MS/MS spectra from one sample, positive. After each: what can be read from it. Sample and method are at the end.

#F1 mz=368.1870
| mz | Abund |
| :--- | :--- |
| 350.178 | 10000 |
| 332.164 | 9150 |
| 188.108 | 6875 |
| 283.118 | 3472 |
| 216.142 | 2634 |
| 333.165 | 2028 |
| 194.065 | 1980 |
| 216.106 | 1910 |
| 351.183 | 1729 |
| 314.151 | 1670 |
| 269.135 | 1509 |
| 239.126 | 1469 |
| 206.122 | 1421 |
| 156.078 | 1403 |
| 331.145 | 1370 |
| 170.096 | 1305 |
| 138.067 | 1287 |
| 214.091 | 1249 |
Ion formula probably C22H26NO4+. tR 157 s.
Fragment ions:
  m/z 170.096 C12H12N+
  m/z 188.108 C12H14NO+
  m/z 239.126 C13H19O4+
  m/z 269.135 C21H17+ (CH9NO4 lost)
  m/z 332.164 C22H22NO2+ (2 H2O lost)
  m/z 350.178 C22H24NO3+ (H2O lost)

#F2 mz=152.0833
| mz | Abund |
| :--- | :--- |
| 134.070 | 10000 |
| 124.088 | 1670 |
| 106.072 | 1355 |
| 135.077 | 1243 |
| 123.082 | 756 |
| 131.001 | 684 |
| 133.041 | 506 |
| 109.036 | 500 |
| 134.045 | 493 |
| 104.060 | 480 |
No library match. Ranked ion formulas (unconfirmed): C7H10N3O+ (score 0.36, explains 40%). Losses from the precursor: CO to 124.088. Low-mass fragments fit 123.082 C8H11O+. tR 138 s.

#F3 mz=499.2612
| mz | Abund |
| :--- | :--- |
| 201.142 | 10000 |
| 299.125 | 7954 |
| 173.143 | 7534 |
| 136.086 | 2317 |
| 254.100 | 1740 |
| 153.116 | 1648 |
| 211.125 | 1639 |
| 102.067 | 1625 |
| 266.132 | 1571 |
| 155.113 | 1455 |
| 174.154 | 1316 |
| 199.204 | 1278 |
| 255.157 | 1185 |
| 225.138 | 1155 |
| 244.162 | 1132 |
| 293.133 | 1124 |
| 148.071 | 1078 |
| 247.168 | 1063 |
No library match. Formula: undetermined. tR 571 s.

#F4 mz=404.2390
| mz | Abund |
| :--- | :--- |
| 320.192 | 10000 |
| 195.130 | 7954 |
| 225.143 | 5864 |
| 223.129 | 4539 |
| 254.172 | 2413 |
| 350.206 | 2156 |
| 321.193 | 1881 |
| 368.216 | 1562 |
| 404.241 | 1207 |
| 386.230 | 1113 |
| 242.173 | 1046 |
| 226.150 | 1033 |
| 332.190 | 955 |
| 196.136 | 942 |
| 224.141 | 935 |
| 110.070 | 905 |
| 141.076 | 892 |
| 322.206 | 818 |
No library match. Formula: undetermined. Losses from the precursor: H2O to 386.230, 2 H2O to 368.216, 3 H2O to 350.206. tR 119 s.

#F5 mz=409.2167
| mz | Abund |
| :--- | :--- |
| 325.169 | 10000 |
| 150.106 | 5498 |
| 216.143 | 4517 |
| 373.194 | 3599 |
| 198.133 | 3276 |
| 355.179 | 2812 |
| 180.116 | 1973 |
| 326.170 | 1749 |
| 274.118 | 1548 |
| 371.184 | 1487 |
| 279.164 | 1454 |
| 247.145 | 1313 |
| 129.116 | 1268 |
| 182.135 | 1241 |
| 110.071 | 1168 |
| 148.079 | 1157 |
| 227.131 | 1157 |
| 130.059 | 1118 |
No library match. Formula: undetermined. Losses from the precursor: 2 H2O to 373.194. tR 169 s.

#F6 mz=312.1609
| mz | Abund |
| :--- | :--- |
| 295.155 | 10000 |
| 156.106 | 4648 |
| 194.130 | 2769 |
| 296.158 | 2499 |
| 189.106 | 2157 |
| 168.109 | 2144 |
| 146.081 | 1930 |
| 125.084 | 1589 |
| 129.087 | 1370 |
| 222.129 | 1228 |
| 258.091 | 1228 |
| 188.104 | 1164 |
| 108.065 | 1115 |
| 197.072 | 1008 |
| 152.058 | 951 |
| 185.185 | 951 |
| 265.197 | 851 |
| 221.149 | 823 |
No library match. Formula: undetermined. Low-mass fragments fit 146.081 C6H12NO3+, 108.065 C3H10NO3+. tR 599 s.

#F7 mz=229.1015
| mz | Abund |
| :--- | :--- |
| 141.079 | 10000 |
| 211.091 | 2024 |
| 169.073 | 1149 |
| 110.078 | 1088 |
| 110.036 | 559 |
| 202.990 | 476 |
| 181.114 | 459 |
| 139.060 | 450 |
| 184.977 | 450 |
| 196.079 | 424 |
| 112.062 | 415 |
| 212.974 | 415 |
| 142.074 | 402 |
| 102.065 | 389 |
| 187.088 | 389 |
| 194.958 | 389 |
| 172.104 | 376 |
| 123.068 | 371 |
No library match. Ranked ion formulas (unconfirmed): C10H17N2O2S+ (score 0.18, explains 50%). Losses from the precursor: H2O to 211.091. tR 216 s.

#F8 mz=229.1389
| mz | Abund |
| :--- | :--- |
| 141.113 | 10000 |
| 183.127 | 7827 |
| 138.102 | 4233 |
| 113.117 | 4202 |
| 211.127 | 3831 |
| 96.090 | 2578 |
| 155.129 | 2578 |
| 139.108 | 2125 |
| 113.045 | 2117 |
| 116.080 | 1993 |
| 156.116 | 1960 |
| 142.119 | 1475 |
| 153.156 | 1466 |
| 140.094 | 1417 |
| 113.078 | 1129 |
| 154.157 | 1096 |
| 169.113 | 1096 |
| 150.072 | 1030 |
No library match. Formula: undetermined. Losses from the precursor: H2O to 211.127. tR 514 s.

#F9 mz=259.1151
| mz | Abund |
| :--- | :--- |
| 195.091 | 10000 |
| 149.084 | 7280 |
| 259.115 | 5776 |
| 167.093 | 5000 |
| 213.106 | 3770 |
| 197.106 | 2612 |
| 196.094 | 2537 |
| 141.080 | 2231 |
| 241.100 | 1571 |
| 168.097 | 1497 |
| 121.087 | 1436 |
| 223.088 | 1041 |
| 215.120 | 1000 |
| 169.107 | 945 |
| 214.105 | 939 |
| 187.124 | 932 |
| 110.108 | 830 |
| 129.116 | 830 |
Ion formula probably C12H19O6+. A better scan would help confirm this. Some main peaks are unassigned, so the spectrum may be mixed. tR 204 s.

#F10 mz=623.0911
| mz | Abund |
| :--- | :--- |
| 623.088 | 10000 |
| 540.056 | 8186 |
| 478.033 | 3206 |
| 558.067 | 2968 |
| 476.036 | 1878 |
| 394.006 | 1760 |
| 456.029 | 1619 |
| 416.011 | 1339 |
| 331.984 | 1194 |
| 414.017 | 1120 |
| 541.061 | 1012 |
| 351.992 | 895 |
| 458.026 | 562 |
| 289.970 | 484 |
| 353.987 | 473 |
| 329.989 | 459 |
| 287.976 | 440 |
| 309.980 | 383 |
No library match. Ranked ion formulas (unconfirmed): C26H23O18+ (score 0.20, explains 100%). tR 972 s.

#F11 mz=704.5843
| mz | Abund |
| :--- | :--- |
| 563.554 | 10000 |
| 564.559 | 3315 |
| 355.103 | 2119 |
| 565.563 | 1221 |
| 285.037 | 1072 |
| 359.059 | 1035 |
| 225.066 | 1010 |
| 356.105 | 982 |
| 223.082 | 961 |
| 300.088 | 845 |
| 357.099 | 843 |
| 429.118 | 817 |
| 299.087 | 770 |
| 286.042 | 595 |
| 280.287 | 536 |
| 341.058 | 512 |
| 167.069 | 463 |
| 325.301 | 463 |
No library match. Ranked ion formulas (unconfirmed): C43H78NO6+ (score 0.20, explains 92%). tR 710 s.

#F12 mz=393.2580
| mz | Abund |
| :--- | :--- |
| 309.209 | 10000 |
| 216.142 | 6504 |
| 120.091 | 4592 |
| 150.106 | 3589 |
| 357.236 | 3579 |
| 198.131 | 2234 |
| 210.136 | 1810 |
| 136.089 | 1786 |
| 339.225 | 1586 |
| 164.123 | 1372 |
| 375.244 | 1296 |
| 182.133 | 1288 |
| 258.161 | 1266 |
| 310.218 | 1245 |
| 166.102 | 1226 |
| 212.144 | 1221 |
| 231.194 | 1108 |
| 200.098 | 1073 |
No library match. Ranked ion formulas (unconfirmed): C22H37N2O2S+ (score 0.24, explains 85%). Losses from the precursor: 2 H2O to 357.236, 3 H2O to 339.225. tR 519 s.

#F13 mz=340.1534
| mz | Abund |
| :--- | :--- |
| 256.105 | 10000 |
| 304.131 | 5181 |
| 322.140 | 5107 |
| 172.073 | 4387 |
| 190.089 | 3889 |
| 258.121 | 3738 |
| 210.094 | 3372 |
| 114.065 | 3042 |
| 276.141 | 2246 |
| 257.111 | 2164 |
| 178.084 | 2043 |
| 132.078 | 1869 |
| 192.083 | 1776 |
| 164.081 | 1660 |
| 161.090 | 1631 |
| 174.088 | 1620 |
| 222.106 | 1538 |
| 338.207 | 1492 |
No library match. Ranked ion formulas (unconfirmed): C12H26N3O6S+ (score 0.14, explains 87%). Losses from the precursor: H2O to 322.140, 2 H2O to 304.131. Low-mass fragments fit 161.090 C6H13N2O3+. tR 198 s.

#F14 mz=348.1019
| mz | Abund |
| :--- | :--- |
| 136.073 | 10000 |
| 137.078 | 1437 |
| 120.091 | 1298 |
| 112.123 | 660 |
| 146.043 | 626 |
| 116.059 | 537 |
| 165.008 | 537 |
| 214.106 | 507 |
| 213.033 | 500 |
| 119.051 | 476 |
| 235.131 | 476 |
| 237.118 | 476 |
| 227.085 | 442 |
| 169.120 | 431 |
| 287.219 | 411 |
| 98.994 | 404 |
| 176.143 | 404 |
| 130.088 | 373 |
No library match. Ranked ion formulas (unconfirmed): C16H18N3O4S+ (score 0.61, explains 88%). The first would be C16H17N3O4S as [M+H]+. Assuming C16H18N3O4S+: fragments: 227.085 C10H15N2O2S+, 213.033 C8H9N2O3S+, 136.073 C3H10N3O3+. tR 577 s.

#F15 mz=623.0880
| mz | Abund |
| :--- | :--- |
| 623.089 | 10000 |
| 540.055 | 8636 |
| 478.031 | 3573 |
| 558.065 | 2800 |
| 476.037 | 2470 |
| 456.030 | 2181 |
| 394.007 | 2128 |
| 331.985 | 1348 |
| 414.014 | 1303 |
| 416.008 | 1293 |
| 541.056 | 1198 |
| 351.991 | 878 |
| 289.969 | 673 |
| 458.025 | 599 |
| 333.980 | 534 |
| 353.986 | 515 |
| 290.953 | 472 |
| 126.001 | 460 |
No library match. Ranked ion formulas (unconfirmed): C18H29N2O18P2+ (score 0.20, explains 100%). tR 141 s.

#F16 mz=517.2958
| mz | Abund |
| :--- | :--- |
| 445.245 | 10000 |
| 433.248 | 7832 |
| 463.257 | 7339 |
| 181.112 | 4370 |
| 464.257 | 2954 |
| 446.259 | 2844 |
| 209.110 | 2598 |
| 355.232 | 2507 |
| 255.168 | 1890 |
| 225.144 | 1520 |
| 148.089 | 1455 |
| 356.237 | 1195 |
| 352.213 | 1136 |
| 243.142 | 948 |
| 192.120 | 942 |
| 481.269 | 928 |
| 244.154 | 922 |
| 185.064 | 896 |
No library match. Formula: undetermined. tR 363 s.

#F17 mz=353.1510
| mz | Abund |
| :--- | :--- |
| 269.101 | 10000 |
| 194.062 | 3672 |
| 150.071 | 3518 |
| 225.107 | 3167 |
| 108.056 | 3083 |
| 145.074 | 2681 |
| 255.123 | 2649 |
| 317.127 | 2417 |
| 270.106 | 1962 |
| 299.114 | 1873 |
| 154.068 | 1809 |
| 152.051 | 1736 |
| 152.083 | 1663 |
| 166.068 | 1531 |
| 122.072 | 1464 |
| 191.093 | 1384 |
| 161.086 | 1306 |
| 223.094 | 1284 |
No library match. Ranked ion formulas (unconfirmed): C12H25N4O6S+ (score 0.50, explains 100%). The first would be C12H24N4O6S as [M+H]+. Assuming C12H25N4O6S+: fragment formulas: 317.127 C12H21N4O4S+, 255.123 C10H23O5S+, 223.094 C7H15N2O6+, 166.068 C9H12NS+, 161.086 C5H13N4S+, 154.068 C8H12NS+, 122.072 C6H8N3+, 108.056 C5H6N3+. Losses from the precursor: 2 H2O to 317.127, C8H13NO5 to 150.071. tR 132 s.

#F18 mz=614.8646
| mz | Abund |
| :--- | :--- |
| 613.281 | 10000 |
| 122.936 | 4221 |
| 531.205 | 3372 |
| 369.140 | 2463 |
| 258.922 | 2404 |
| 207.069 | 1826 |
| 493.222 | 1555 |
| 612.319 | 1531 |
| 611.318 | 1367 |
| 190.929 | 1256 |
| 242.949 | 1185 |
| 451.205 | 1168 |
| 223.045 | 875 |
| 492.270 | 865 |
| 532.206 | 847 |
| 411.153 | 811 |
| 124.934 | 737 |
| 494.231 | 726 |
Likely inorganic or metal-containing ion. A better scan would help confirm this. tR 80 s.

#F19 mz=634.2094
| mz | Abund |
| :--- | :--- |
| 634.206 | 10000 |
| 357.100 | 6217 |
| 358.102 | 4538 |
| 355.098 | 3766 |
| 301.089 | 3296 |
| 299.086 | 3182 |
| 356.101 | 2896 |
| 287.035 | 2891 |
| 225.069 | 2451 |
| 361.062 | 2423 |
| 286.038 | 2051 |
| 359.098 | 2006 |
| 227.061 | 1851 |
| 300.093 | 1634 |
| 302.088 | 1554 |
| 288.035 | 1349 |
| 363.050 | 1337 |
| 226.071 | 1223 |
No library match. Ranked ion formulas (unconfirmed): C37H32NO9+ (score 0.10, explains 100%). tR 747 s.

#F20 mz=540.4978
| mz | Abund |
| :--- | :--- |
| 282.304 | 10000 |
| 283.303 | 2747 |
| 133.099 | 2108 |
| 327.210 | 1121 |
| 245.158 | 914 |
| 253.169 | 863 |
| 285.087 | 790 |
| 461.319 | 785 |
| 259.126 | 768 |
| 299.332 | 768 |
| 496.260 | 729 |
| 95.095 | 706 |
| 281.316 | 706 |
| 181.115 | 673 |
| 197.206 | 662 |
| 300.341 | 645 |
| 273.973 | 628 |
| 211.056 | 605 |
Ion formula probably C33H66NO4+. Some main peaks are unassigned, so the spectrum may be mixed. tR 745 s.

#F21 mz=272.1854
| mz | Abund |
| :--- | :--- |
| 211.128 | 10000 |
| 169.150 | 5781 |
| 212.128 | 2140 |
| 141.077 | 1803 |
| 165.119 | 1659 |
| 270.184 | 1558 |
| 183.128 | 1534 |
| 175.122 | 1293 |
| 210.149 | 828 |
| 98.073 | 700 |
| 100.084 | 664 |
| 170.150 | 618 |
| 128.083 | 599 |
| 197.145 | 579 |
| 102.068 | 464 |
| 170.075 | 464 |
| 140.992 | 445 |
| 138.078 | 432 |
Ion formula probably C14H26NO4+. Some main peaks are unassigned, so the spectrum may be mixed. tR 180 s.

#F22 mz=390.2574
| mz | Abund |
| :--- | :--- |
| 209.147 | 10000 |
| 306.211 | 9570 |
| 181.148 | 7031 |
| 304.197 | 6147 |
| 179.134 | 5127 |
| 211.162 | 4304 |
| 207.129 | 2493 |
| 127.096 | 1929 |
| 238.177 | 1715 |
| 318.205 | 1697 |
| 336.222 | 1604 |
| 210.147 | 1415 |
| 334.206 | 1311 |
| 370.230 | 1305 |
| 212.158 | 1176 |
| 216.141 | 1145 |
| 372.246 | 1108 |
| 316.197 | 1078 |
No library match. Formula: undetermined. Losses from the precursor: H2O to 372.246, 3 H2O to 336.222. tR 396 s.

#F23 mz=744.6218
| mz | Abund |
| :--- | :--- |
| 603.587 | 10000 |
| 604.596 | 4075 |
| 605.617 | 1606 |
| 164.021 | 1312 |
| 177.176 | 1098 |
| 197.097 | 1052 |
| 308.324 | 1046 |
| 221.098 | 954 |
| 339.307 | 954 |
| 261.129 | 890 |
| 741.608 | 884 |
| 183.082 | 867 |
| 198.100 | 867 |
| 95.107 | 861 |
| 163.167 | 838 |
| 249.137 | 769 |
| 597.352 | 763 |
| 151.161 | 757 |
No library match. Ranked ion formulas (unconfirmed): C43H87NO6P+ (score 0.15, explains 80%). tR 711 s.

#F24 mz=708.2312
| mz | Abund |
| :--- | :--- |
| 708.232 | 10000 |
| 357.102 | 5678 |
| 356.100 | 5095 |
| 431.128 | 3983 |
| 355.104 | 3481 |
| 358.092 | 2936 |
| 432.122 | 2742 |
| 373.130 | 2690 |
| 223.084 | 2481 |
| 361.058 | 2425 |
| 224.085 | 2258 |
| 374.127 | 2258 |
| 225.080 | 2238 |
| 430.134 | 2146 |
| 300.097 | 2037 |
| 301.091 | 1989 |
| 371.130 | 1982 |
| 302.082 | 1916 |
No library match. Ranked ion formulas (unconfirmed): C36H38NO14+ (score 0.09, explains 100%). tR 774 s.

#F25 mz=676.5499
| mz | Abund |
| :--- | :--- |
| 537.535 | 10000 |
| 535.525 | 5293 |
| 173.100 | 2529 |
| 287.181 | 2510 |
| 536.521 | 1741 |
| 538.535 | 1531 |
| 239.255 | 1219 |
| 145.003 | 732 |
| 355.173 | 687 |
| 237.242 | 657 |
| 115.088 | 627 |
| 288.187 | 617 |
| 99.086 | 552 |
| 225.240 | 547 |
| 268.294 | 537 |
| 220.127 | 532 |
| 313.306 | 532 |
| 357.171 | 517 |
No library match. Formula: undetermined. Losses from the precursor: C2H8NO4P to 535.525. Low-mass fragments fit 115.088 C5H11N2O+. tR 1146 s.

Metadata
Study organism: Colostethus panamansis
MS platform: maXis
Study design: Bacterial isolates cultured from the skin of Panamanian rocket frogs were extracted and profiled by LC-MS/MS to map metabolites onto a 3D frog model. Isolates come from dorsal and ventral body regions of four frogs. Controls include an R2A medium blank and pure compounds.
Setting: dorsal skin
Medium: R2A broth
Extract: ethyl acetate
Dataset: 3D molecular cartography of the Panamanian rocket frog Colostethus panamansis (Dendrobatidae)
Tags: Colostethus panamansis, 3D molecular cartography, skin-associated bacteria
